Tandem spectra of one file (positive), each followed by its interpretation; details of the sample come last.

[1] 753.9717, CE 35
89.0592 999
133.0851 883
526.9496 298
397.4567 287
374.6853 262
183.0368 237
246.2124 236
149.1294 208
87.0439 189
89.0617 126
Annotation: No confident formula. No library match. The spectrum may be mixed. It comes off at 4.8 min.

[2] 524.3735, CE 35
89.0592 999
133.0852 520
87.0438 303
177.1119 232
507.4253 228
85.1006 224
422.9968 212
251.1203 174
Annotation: No confident formula. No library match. The spectrum may be mixed. It comes off at 4.8 min.

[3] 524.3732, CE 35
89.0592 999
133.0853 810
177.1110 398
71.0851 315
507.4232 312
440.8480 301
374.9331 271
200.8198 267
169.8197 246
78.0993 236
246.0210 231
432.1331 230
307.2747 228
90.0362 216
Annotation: No confident formula. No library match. The spectrum may be mixed. It comes off at 4.7 min.

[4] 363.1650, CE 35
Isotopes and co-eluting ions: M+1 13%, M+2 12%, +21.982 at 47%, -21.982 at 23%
131.0810 999 C5H11N2O2+
86.0596 881 C4H8NO+
120.0802 592 C8H10N+
363.1631 265 C17H23N4O5+ (precursor)
275.9264 109
213.9737 106
61.9802 86
Annotation: C17H23N4O5+; most likely C17H22N4O5 as [M+H]+. No structure assigned. Estimated probability 0.75. It comes off at 4.7 min.
Candidates for C17H22N4O5 [M+H]+, with the chance of each: NC(=O)C1CC(O)CN1C(=O)C(Cc1ccccc1)NC(=O)CNC=O (in silico) (0.14) | other (0.86)

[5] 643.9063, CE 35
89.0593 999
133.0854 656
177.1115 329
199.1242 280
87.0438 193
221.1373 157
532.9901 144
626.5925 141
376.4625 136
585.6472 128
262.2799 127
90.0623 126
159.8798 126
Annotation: No confident formula. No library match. The spectrum may be mixed. It comes off at 4.7 min.

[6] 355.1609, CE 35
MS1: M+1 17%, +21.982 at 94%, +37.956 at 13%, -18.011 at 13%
70.0648 999 C4H8N+
157.0966 581 C7H13N2O2+
114.0545 286 C5H8NO2+
337.1495 269 C15H21N4O5+ (H2O lost)
142.0492 171 C6H8NO3+
86.0598 148 C4H8NO+
332.9479 146
181.0614 145
238.7468 144
137.1152 130
115.0858 129 C5H11N2O+
272.7227 128
212.8962 125
171.9650 119
Annotation: Best ion formula, uncertain: C15H23N4O6+. Estimated probability 0.50. It comes off at 4.7 min.

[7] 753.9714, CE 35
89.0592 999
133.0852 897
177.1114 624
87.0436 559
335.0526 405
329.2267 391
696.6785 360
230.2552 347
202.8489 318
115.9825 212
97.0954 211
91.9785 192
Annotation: No confident formula. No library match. The spectrum may be mixed. It comes off at 4.7 min.

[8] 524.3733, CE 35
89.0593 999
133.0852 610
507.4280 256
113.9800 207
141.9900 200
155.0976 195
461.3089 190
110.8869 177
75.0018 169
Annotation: No confident formula. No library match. The spectrum may be mixed. It comes off at 4.7 min.

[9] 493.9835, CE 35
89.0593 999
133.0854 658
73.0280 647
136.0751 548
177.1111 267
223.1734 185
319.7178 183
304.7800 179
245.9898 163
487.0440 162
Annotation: No confident formula. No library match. It comes off at 4.8 min.

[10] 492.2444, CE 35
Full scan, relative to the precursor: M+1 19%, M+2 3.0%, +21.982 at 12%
136.0752 999 C8H10NO+
223.1071 247 C11H15N2O3+
89.0593 134 C4H9O2+
429.2125 127 C22H29N4O5+ (CH5NO2 lost)
197.1278 112 C10H17N2O2+
312.1544 104 C14H22N3O5+
457.2071 99 C23H29N4O6+ (H2O + NH3 lost)
447.2256 89
86.0961 89 C5H12N+
133.0854 88 C6H13O3+
225.1229 85 C11H17N2O3+
181.0964 73 C9H13N2O2+
85.1010 44 C6H13+
244.0675 42
Annotation: C23H34N5O7+; most likely C23H33N5O7 as [M+H]+. No structure assigned. Estimated probability 0.87. It comes off at 4.8 min.
Candidates for C23H33N5O7 [M+H]+, with the chance of each: CC(C)CC(NC(=O)C1CCC(=O)N1)C(=O)NC(CO)C(=O)NC(Cc1ccc(O)cc1)C(N)=O (in silico) (0.14) | other (0.86)

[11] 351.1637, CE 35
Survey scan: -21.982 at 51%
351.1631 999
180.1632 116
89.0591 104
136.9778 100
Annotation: Best ion formula, uncertain: C14H24N4NaO5+. This ion alone may not settle the call. It comes off at 4.7 min.

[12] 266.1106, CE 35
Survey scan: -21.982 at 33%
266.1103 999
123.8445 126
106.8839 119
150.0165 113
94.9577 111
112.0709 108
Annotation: Composition C10H17N3NaO4+; not identified further. This ion alone may not settle the call. It comes off at 4.8 min.

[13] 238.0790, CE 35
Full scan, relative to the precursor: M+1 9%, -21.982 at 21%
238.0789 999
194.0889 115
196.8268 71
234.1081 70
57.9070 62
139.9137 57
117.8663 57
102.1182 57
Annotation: Best ion formula, uncertain: C8H13N3NaO4+. A better scan would help confirm this. It comes off at 4.7 min.

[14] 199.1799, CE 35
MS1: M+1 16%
72.0804 999 C4H10N+
155.1537 678 C9H19N2+ (C2H4O lost)
156.1013 513
184.0958 449
70.0648 259 C4H8N+
57.0695 225 C4H9+
92.0070 173
189.0293 172
114.9803 164
111.0947 158
Annotation: Best ion formula, uncertain: C11H23N2O+. Estimated probability 0.78. It comes off at 4.6 min.

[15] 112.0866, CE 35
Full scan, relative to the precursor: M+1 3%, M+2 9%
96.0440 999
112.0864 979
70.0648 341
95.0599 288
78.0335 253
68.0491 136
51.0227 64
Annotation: C5H10N3+; most likely C5H9N3 as [M+H]+. No structure assigned. It comes off at 4.8 min.

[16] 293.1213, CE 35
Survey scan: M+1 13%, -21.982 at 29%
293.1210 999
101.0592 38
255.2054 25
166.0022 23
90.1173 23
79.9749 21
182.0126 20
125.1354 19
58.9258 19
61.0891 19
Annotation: Best ion formula, uncertain: C11H18N4NaO4+. A better scan would help confirm this. It comes off at 4.8 min.

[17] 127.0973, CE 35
85.0757 999 C4H9N2+ (CH2N2 lost)
68.0492 191 C4H6N+ (CH5N3 lost)
110.0709 190 C5H8N3+ (NH3 lost)
127.0971 133 C5H11N4+ (precursor)
119.0288 93
54.0132 81
51.0065 73
93.8679 66
Annotation: C5H11N4+; most likely C5H10N4 as [M+H]+. No structure assigned. Estimated probability 0.86. The spectrum may be mixed. It comes off at 4.8 min.
Candidates for C5H10N4 [M+H]+, with the chance of each: 2-(3-cyanopropyl)guanidine, N#CCCCN=C(N)N (0.49) | 5,6-dihydro-1H-pyridazine-2-carboximidamide, N=C(N)N1C=CCCN1 (0.04) | other (0.47)

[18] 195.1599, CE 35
70.0648 999 C4H8N+
89.0592 734
112.0863 279 C5H10N3+ (C5H9N lost)
133.0854 166
136.0471 111
175.8900 76
116.0803 74
Annotation: Composition C10H19N4+; not identified further. A better scan would help confirm this. Estimated probability 0.96. The spectrum may be mixed. It comes off at 4.7 min.

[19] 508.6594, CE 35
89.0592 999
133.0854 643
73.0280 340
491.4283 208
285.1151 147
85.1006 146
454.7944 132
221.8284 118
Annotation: No confident formula. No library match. The spectrum may be mixed. It comes off at 4.7 min.

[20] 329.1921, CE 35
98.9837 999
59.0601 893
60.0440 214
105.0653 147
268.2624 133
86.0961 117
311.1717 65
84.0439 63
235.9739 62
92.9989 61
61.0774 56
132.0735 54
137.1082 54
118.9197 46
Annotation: No confident formula. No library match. The spectrum may be mixed. It comes off at 4.8 min.

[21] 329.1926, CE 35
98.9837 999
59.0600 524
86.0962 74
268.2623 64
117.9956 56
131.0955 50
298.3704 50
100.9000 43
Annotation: No confident formula. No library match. It comes off at 4.7 min.

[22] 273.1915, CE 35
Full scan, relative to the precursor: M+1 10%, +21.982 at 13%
155.1173 999 C8H15N2O+
214.1543 583 C10H20N3O2+ (C2H5NO lost)
230.1853 352 C11H24N3O2+ (HNCO lost)
172.1439 237 C8H18N3O+
100.0752 183 C5H10NO+
66.9928 101
113.0704 97 C5H9N2O+
106.9005 94
204.8342 90
116.0735 89
Annotation: Best ion formula, uncertain: C12H25N4O3+. Estimated probability 0.79. It comes off at 4.7 min.

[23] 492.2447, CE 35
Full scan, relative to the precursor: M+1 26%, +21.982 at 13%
136.0751 999 C8H10NO+
429.2124 192 C22H29N4O5+ (CH5NO2 lost)
223.1068 129 C11H15N2O3+
457.2078 122 C23H29N4O6+ (H2O + NH3 lost)
447.2236 113
89.0593 113 C4H9O2+
197.1277 89 C10H17N2O2+
225.1222 79 C11H17N2O3+
312.1551 71
119.0486 66 C8H7O+
177.1016 63 C10H13N2O+
205.0958 60 C11H13N2O2+
181.0970 59 C9H13N2O2+
133.0854 57 C6H13O3+
Annotation: C23H34N5O7+; most likely C23H33N5O7 as [M+H]+. No structure assigned. Likely class: Polypeptides. Estimated probability 0.87. It comes off at 4.8 min.
Candidates for C23H33N5O7 [M+H]+, with the chance of each: CC(C)CC(NC(=O)C1CCC(=O)N1)C(=O)NC(CO)C(=O)NC(Cc1ccc(O)cc1)C(N)=O (in silico) (0.14) | other (0.86)

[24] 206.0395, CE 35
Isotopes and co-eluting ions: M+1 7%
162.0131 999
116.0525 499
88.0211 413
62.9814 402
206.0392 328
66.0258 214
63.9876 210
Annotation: Formula candidates: C7H13NO2PS+ (60% of fragment height). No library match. It comes off at 4.7 min.

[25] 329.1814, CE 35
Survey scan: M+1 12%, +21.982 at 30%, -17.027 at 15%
98.9837 999
60.0441 947 C2H6NO+
105.0654 763 C3H9N2O2+
59.0601 584 C2H7N2+
86.0960 549 C5H12N+
197.1279 474 C10H17N2O2+
84.0441 279 C4H6NO+
225.1228 125 C11H17N2O3+
268.2627 123
311.1714 104
312.1553 92
93.0363 81
141.0656 74 C6H9N2O2+
174.9915 65
Annotation: C14H25N4O5+; most likely C14H24N4O5 as [M+H]+. No structure assigned. Estimated probability 0.95. It comes off at 4.8 min.
Candidates for C14H24N4O5 [M+H]+, with the chance of each: CC(C)CC(NC(=O)C1CCC(=O)N1)C(=O)NC(CO)C(N)=O (in silico) (0.15) | other (0.85)

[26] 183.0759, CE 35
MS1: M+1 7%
70.0648 999 C4H8N+
165.1015 158
113.9629 94
75.8757 82
67.0179 76 C4H3O+
166.2015 71
171.9045 71
Annotation: C8H11N2O3+; most likely C8H10N2O3 as [M+H]+. No structure assigned. Estimated probability 0.83. It comes off at 4.8 min.
Candidates for C8H10N2O3 [M+H]+, with the chance of each: 2-[(2S)-pyrrolidin-2-yl]-1,3-oxazole-4-carboxylic acid, O=C(O)c1coc(C2CCCN2)n1 (0.13) | other (0.87)

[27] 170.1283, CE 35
170.1281 999 C8H16N3O+ (precursor)
93.0568 663 C6H7N+•
70.0649 635 C4H8N+
86.0597 480 C4H8NO+ (C4H8N2 lost)
94.0510 289
57.9250 268
56.8973 265
64.0093 260
Annotation: Best ion formula, uncertain: C8H16N3O+. Estimated probability 0.51. The spectrum may be mixed. It comes off at 4.8 min.

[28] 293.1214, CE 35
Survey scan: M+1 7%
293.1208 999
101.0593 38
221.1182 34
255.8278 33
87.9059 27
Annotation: Best ion formula, uncertain: C11H18N4NaO4+. A better scan would help confirm this. It comes off at 4.7 min.

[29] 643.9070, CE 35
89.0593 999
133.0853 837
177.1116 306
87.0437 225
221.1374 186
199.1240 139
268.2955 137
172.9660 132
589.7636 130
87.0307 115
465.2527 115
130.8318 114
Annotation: No confident formula. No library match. The spectrum may be mixed. It comes off at 4.7 min.

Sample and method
Species: Homo sapiens
MS platform: Obitrap ID-X Tribrid
Study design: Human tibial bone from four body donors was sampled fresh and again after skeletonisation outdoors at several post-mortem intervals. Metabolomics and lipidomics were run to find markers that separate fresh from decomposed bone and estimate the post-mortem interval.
Decomposition stage: Fresh
Method: HILIC, positive ESI, metabolomics
Time: 2-10 days (fresh, pre-placement)
Material: tibial bone
Clinical group: deceased body donor
Project: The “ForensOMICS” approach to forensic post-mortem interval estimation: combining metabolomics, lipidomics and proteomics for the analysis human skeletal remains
